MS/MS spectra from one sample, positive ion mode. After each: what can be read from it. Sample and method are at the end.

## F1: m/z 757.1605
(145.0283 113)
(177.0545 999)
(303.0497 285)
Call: Ion formula probably C35H33O19+. Eluted at 4.4 min.
Peak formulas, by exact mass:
  145.0283 C9H5O2+
  177.0545 C10H9O3+
  303.0497 C15H11O7+

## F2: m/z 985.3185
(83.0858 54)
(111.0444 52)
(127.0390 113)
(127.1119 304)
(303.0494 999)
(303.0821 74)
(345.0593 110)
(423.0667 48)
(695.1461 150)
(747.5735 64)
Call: By mass alone: 127.1119 C8H15O+, 127.0390 C6H7O3+, 111.0444 C6H7O2+, 83.0858 C6H11+. Formula: undetermined. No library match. Eluted at 4.7 min.

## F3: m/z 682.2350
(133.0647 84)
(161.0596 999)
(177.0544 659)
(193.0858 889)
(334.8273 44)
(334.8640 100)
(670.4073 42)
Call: Ion formula probably C35H37N3NaO10+. Another ion of the same compound would help confirm this. Eluted at 5.0 min.
Peak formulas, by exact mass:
  133.0647 C9H9O+
  161.0596 C10H9O2+
  177.0544 C10H9O3+
  193.0858 C11H13O3+

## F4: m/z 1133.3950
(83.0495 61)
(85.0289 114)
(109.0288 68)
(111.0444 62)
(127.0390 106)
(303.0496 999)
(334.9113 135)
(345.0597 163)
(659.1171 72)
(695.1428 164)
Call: By mass alone: 127.0390 C6H7O3+, 111.0444 C6H7O2+, 109.0288 C6H5O2+, 85.0289 C4H5O2+, 83.0495 C5H7O+. Formula: undetermined. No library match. Eluted at 5.1 min.

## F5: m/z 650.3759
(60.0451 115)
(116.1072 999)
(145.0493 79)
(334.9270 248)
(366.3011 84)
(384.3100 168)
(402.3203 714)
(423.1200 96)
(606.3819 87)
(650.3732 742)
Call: By mass alone: 116.1072 C6H14NO+, 60.0451 C2H6NO+. Candidate ion formulas, none certain: C31H56NO13+ (score 0.44, explains 70%). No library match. Eluted at 5.2 min.

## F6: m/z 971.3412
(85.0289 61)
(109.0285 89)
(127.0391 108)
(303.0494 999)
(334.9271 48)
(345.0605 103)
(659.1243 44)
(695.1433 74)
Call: By mass alone: 127.0391 C6H7O3+, 109.0285 C6H5O2+, 85.0289 C4H5O2+. Formula: undetermined. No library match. Eluted at 5.3 min.

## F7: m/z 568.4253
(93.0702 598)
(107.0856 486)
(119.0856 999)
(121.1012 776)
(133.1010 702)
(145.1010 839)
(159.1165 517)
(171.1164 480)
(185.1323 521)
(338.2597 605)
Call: Ion formula probably C40H55O2+. The selected precursor is its M+1 isotope peak. Eluted at 7.4 min.

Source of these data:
Species: Euonymus atropurpureus
MS platform: Orbitrap Fusion
Study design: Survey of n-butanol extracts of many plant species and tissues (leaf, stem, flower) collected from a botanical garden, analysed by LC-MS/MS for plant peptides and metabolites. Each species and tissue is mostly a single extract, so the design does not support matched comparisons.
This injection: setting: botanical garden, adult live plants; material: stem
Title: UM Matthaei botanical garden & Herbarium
Tags: Plant peptides
